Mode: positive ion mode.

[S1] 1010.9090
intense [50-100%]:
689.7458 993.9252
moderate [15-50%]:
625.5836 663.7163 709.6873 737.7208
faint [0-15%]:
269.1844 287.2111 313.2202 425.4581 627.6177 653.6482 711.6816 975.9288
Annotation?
Ion formula probably C65H120NO6+. Retention time: 4387 s.

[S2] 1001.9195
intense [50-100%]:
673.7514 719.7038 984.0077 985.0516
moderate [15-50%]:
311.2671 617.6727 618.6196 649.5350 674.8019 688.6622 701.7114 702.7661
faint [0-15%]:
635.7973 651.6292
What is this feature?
Ion formula probably C63H121N2O6+. Another ion of the same compound would help confirm this. Retention time: 4388 s.

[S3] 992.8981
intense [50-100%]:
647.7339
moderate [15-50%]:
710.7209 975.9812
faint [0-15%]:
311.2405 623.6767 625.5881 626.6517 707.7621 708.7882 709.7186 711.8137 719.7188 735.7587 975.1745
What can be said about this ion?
Fragments: 735.7587 C49H99O3+, 709.7186 C50H93O+. Ion formula probably C65H118NO5+. Retention time: 4393 s.

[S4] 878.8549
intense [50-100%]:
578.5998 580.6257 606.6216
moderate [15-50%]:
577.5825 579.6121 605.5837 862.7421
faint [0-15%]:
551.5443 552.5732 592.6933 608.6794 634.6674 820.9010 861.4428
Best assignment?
Ion formula probably C56H112NO5+. A better scan would help confirm this. Retention time: 4394 s.

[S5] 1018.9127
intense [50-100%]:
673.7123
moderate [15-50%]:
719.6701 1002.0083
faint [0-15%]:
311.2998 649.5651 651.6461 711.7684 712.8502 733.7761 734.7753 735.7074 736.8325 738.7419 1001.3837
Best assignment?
Main product ions: 734.7753 C49H100NO2+, 733.7761 C50H101O2+, 719.6701 C50H87O2+. Ion formula probably C67H120NO5+. Retention time: 4395 s.

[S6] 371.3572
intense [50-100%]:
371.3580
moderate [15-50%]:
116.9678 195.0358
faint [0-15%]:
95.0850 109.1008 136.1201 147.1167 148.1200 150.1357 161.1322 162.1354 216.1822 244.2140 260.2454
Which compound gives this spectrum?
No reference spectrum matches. No confident formula. Small ions: 161.1322 C12H17+, 147.1167 C11H15+, 109.1008 C8H13+, 95.0850 C7H11+. Retention time: 4395 s.

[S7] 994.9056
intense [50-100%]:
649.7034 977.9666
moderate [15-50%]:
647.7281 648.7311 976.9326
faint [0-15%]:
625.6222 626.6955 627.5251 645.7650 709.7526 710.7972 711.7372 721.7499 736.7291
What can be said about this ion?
Ion formula probably C65H118NO5+. What was isolated is the M+2 isotope of that ion. Retention time: 4397 s.

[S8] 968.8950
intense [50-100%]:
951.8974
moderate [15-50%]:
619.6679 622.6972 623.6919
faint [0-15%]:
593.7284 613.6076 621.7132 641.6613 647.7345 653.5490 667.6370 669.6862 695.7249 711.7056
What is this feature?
Ion formula probably C63H118NO5+. A better scan would help confirm this. Retention time: 4399 s.

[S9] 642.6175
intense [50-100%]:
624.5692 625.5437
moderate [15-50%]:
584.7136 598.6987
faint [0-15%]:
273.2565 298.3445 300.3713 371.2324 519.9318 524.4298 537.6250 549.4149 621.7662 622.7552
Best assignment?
Ion formula probably C43H80NO2+. Retention time: 4401 s.

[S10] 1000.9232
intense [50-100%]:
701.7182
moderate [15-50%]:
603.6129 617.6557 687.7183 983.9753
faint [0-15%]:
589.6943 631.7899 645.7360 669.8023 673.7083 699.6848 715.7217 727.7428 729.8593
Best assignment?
Main product ions: 701.7182 C48H93O2+, 699.6848 C44H91O5+. Ion formula probably C64H122NO6+. Retention time: 4404 s.

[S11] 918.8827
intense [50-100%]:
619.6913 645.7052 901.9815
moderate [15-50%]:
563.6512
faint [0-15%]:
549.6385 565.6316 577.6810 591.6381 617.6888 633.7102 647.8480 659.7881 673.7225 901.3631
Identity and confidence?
Ion formula probably C59H116NO5+. A better scan would help confirm this. Retention time: 4406 s.

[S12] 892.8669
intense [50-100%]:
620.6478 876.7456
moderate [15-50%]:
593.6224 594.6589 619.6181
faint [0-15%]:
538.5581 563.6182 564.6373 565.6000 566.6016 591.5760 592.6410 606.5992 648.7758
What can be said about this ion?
Ion formula probably C57H114NO5+. Retention time: 4407 s.

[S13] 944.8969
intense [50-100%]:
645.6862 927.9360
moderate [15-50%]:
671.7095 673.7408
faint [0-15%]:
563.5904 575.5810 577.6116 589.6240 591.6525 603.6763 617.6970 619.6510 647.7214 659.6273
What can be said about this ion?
Ion formula probably C61H118NO5+. A better scan would help confirm this. Retention time: 4408 s.

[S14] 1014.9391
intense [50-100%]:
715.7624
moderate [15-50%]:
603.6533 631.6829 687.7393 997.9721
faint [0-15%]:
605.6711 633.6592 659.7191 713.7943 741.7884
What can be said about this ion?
The ion is C65H124NO6+. A better scan would help confirm this. Retention time: 4413 s.

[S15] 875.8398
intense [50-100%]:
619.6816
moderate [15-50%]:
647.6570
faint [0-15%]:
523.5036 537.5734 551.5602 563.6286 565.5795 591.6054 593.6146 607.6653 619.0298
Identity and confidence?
Ion formula probably C57H111O5+. Another ion of the same compound would help confirm this. Some main peaks are unassigned, so the spectrum may be mixed. Retention time: 4414 s.

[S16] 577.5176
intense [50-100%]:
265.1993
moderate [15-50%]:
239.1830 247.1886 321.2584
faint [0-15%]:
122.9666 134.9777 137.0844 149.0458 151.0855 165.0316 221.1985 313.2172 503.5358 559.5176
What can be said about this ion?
Ion formula probably C37H69O4+. A better scan would help confirm this. Some main peaks are unassigned, so the spectrum may be mixed. Retention time: 4415 s.

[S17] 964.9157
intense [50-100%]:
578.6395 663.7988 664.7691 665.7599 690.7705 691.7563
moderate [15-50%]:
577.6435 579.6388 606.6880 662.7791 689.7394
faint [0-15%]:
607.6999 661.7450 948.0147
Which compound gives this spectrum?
Ion formula probably C61H120NO6+. What was isolated is the M+2 isotope of that ion. Retention time: 4419 s.

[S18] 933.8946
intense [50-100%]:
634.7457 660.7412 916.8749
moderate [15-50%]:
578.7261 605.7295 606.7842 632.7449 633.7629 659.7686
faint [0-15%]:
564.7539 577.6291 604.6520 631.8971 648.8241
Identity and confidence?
Ion formula probably C59H117N2O5+. A better scan would help confirm this. Retention time: 4422 s.

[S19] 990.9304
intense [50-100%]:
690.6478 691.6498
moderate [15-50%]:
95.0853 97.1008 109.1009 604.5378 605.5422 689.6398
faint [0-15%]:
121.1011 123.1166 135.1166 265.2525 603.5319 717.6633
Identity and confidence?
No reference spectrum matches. No confident formula. Small ions: 135.1166 C10H15+, 123.1166 C9H15+, 121.1011 C9H13+, 109.1009 C8H13+, 97.1008 C7H13+, 95.0853 C7H11+. Retention time: 4424 s.

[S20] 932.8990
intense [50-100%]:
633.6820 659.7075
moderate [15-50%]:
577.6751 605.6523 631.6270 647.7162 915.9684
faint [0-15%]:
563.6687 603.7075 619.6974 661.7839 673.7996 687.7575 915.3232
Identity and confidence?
Ion formula probably C60H118NO5+. Retention time: 4426 s.

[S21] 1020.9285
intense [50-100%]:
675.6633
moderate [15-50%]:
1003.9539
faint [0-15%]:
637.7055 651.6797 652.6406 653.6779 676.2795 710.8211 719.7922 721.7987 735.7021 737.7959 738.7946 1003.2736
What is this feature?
Ion formula probably C67H122NO5+. Retention time: 4427 s.

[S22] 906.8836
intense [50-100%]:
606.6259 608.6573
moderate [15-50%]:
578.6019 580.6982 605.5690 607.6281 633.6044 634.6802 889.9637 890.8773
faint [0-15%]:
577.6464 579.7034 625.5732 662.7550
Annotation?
Ion formula probably C58H116NO5+. A better scan would help confirm this. Retention time: 4432 s.

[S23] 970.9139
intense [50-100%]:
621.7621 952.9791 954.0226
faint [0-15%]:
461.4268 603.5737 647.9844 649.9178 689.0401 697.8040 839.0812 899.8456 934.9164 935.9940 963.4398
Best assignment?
Ion formula probably C63H120NO5+. A better scan would help confirm this. Retention time: 4433 s.

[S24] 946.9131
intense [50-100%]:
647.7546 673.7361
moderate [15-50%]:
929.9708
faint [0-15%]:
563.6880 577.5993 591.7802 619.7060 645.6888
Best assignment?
Ion formula probably C61H120NO5+. A better scan would help confirm this. Retention time: 4438 s.

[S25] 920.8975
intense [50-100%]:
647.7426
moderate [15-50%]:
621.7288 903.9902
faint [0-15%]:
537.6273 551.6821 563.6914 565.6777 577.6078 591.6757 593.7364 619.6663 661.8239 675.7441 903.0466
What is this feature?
Ion formula probably C59H118NO5+. Retention time: 4439 s.

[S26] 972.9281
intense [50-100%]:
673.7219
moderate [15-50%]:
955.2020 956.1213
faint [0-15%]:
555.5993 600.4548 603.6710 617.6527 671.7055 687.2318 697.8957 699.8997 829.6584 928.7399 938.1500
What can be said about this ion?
Ion formula probably C63H122NO5+. Retention time: 4439 s.

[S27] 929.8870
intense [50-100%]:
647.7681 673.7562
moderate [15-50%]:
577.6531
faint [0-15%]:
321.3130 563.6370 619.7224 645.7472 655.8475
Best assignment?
Ion formula probably C61H117O5+. Retention time: 4441 s.

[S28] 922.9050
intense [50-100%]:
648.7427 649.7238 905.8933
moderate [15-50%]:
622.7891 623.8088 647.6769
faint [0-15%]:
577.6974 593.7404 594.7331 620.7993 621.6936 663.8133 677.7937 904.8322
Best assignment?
Ion formula probably C59H118NO5+. What was isolated is the M+2 isotope of that ion. Retention time: 4443 s.

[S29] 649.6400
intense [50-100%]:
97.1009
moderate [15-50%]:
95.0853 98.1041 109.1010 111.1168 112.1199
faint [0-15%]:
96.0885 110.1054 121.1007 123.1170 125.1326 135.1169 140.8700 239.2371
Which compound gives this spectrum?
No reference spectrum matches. Ranked ion formulas (unconfirmed): C45H81N2+ 0.11. Small ions: 135.1169 C10H15+, 125.1326 C9H17+, 123.1170 C9H15+, 121.1007 C9H13+, 111.1168 C8H15+, 109.1010 C8H13+, 97.1009 C7H13+, 95.0853 C7H11+. Retention time: 4445 s.

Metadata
Sample origin: Homo sapiens
Instrument: LTQ Orbitrap Velos
Study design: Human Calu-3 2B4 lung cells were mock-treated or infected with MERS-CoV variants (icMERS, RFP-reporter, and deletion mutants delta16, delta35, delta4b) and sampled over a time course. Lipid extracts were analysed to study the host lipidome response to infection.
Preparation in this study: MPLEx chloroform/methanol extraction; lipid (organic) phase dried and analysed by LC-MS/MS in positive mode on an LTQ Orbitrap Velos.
This injection: treatment: MERS-CoV delta35 mutant infection; material: Calu-3 2B4 cells; time: 3 hours; method: lipidomics, positive mode
Data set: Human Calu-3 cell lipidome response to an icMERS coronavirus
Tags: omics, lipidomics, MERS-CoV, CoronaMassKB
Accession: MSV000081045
